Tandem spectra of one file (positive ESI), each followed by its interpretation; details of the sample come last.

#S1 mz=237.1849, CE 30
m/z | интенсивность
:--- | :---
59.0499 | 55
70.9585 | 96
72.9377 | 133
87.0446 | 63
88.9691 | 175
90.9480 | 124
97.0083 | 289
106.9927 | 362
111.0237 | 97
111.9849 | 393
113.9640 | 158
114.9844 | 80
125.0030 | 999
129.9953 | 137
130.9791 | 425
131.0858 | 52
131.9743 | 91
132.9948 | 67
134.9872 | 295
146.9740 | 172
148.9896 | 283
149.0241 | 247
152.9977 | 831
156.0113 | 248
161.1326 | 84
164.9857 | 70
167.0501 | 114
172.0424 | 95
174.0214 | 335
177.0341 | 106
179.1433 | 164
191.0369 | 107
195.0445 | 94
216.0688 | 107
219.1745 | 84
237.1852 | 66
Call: Ion formula probably C15H25O2+. This spectrum alone may not be enough to confirm it. Some main peaks are unassigned, so the spectrum may be mixed. The spectrum may be mixed. RT 6.3 min.

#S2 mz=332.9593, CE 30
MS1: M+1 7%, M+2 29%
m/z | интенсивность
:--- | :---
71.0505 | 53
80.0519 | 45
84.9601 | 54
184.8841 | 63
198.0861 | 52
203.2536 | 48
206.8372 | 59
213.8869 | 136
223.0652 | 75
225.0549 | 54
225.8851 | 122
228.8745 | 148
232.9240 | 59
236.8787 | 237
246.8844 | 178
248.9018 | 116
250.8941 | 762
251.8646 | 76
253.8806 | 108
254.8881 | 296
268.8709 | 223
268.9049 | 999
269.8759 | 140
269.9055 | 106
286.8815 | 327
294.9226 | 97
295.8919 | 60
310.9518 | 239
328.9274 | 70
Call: Likely inorganic or metal-containing ion. Estimated probability 0.80. RT 5.9 min.

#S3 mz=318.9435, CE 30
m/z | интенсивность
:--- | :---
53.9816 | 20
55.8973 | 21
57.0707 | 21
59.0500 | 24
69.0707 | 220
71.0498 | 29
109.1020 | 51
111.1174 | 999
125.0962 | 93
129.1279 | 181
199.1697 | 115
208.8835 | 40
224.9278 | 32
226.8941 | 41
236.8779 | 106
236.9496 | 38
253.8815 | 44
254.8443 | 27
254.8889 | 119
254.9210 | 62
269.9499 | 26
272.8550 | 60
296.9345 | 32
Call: No formula scored well. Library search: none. The spectrum may be mixed. RT 6.4 min.

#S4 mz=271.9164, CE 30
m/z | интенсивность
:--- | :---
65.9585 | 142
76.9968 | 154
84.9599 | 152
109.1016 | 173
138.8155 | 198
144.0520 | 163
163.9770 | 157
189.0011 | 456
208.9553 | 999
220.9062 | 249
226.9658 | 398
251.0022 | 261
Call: Likely inorganic or metal-containing ion. Estimated probability 0.65. RT 5.8 min.

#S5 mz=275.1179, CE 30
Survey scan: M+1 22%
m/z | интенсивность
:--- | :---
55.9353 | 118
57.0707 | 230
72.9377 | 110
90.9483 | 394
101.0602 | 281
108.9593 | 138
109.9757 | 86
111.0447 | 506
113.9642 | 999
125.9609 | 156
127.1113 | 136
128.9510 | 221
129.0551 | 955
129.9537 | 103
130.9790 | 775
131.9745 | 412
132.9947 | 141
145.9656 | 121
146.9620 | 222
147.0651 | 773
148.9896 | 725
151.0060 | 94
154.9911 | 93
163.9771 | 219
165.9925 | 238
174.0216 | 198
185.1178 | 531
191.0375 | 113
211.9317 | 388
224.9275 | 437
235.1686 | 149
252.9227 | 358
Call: Likely iron adduct ion: FeC11H25NO3+. Estimated probability 0.91. RT 6.1 min.

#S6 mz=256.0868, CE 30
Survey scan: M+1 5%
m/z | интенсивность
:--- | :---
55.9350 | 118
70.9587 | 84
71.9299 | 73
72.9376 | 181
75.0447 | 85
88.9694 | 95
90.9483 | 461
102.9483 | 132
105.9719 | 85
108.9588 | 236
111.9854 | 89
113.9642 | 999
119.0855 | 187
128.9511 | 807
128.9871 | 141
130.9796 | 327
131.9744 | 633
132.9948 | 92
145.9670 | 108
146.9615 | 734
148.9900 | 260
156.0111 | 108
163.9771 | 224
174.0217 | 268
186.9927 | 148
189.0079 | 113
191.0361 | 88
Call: Likely iron adduct ion: FeC10H20N2O2+. Estimated probability 0.95. RT 5.9 min.

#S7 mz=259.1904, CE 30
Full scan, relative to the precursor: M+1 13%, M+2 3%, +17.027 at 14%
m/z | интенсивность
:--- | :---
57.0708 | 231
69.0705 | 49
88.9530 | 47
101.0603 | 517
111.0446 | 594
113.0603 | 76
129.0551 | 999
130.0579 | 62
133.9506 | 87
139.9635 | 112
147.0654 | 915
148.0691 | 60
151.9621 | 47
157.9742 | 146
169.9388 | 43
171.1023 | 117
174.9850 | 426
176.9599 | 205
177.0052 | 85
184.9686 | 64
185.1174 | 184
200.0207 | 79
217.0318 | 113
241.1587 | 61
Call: Main product ions: 185.1174 C10H17O3+, 147.0654 C6H11O4+, 129.0551 C6H9O3+, 111.0446 C6H7O2+, 101.0603 C5H9O2+, 57.0708 C4H9+. Likely formula C14H26O4 ([M+H]+, ion C14H27O4+). Estimated probability 0.98. RT 6.5 min.
Chance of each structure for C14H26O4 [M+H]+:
- dibutyladipate, CCCCOC(=O)CCCCC(=O)OCCCC 0.30
- Diisobutyl adipate, CC(C)COC(=O)CCCCC(=O)OCC(C)C 0.19
- other 0.51

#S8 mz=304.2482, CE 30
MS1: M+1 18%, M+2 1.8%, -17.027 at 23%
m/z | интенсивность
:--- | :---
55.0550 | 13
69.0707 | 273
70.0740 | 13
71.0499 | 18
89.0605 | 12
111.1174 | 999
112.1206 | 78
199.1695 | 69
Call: Likely 2,2,4-Trimethyl-1,3-pentadienol diisobutyrate, CC(C)C(=O)OCC(C)(C)C(OC(=O)C(C)C)C(C)C (C16H30O4, [M+NH4]+). Class: Carboxylic acids and derivatives. Estimated probability 0.87. RT 6.2 min.
Chance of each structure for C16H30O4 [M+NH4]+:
- 2,2,4-Trimethyl-1,3-pentadienol diisobutyrate, CC(C)C(=O)OCC(C)(C)C(OC(=O)C(C)C)C(C)C 0.87
- (3-butanoyloxy-2,2,4-trimethylpentyl) butanoate, CCCC(=O)OCC(C)(C)C(OC(=O)CCC)C(C)C 0.04
- other 0.09

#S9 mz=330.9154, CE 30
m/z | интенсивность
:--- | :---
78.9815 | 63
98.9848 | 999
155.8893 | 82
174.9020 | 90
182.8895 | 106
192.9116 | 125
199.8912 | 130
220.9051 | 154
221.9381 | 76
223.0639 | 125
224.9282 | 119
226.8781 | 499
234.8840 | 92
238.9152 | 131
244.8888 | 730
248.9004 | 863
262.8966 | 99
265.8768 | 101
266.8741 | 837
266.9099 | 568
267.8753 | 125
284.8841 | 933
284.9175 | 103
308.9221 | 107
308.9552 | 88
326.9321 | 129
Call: Likely inorganic or metal-containing ion. Estimated probability 0.80. RT 5.8 min.

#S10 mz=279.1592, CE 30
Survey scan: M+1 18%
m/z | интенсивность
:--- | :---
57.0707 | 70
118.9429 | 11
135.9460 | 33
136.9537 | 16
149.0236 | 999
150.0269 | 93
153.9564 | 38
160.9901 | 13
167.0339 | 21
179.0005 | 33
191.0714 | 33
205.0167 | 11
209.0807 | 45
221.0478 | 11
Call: Peaks explained: 209.0807 C11H13O4+, 149.0236 C8H5O3+, 57.0707 C4H9+. [M+H]+ of C16H22O4; a weak lead is Dibutyl phthalate, CCCCOC(=O)c1ccccc1C(=O)OCCCC or something close to it. Estimated probability 0.54. RT 6.1 min.
Chance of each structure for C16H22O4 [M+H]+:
- Dibutyl phthalate, CCCCOC(=O)c1ccccc1C(=O)OCCCC 0.54
- Diisobutyl phthalate, CC(C)COC(=O)c1ccccc1C(=O)OCC(C)C 0.11
- other 0.35

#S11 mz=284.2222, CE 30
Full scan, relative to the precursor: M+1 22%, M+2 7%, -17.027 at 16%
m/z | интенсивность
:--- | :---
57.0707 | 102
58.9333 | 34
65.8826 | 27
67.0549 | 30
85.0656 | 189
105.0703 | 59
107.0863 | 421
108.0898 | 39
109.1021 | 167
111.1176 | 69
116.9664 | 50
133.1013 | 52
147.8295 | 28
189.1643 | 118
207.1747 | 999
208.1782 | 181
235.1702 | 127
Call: Ranked ion formulas (unconfirmed): C16H30NO3+ 0.87. The first would be C16H29NO3 as [M+H]+. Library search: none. RT 6.6 min.

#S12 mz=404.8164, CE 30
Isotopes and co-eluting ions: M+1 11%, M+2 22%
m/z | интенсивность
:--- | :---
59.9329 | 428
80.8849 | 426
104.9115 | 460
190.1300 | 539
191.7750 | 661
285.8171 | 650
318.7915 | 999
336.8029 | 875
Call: Likely inorganic or metal-containing ion. Estimated probability 0.65. RT 6.2 min.

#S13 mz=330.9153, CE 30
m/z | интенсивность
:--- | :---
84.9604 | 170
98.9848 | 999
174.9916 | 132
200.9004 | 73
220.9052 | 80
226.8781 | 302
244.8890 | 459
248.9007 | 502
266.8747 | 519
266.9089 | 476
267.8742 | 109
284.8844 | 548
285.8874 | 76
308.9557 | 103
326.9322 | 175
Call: Likely inorganic or metal-containing ion. Estimated probability 0.80. The spectrum may be mixed. RT 6.3 min.

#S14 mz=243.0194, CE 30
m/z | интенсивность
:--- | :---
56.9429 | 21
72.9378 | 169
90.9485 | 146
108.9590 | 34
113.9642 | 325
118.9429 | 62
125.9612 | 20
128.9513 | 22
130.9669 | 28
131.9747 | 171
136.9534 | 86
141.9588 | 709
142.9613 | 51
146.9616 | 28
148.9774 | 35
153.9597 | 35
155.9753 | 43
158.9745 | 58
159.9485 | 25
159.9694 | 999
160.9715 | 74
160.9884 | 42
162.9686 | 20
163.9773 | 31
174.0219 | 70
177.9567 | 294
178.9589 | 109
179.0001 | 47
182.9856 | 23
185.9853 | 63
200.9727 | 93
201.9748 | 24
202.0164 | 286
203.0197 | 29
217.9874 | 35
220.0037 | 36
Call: Likely inorganic or metal-containing ion. Estimated probability 0.80. RT 6.2 min.

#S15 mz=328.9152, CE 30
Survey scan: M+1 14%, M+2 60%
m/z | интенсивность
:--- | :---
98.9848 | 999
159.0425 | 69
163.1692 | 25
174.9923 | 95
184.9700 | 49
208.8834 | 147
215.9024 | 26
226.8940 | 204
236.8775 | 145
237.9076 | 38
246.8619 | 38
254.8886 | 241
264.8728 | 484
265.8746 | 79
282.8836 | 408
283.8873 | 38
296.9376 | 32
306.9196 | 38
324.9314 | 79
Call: Likely inorganic or metal-containing ion. Estimated probability 0.80. RT 5.9 min.

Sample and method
Source given for the study: Reticulitermes speratus
Mass spectrometer: Q Exactive
This injection: organism: Reticulitermes speratus; tissue: King food; isolate: KF_MT548
Repository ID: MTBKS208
